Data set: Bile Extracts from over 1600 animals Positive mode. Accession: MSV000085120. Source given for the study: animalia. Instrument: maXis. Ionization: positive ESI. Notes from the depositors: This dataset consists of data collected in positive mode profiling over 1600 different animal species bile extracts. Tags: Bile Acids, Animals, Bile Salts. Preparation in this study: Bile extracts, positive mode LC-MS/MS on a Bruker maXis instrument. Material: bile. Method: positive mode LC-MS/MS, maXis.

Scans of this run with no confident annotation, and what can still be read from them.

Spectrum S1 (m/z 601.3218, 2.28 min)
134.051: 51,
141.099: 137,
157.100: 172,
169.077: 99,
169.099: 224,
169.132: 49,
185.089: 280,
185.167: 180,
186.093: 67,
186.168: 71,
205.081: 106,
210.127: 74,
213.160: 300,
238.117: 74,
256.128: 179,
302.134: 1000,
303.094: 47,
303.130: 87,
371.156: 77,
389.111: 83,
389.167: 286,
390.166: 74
Likely formula C26H44N6O10 ([M+H]+, ion C26H45N6O10+).
Assigned peaks: 389.167 C15H25N4O8+ | 371.156 C15H23N4O7+ | 303.094 C10H15N4O7+ | 302.134 C12H20N3O6+ | 256.128 C11H18N3O4+ | 213.160 C11H21N2O2+ | 210.127 C15H16N+ | 169.132 C9H17N2O+ | 169.099 C13H13+ | 169.077 C11H9N2+ | 157.100 C12H13+

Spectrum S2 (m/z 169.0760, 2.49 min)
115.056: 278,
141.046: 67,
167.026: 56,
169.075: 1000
Ion formula C11H9N2+; adduct and structure open. A better scan would help confirm this.

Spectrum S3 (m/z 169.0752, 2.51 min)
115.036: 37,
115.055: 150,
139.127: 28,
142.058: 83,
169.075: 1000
Tentatively Carboline, c1ccc2c(c1)[nH]c1ncccc12 (C11H8N2, [M+H]+).
Assigned peaks: 169.075 C11H9N2+ (precursor) | 115.055 C9H7+
Candidates for C11H8N2 [M+H]+, with the chance of each: Carboline, c1ccc2c(c1)[nH]c1ncccc12 (0.52) | Norharman, c1ccc2c(c1)[nH]c1cnccc12 (0.22) | none of these (0.26)
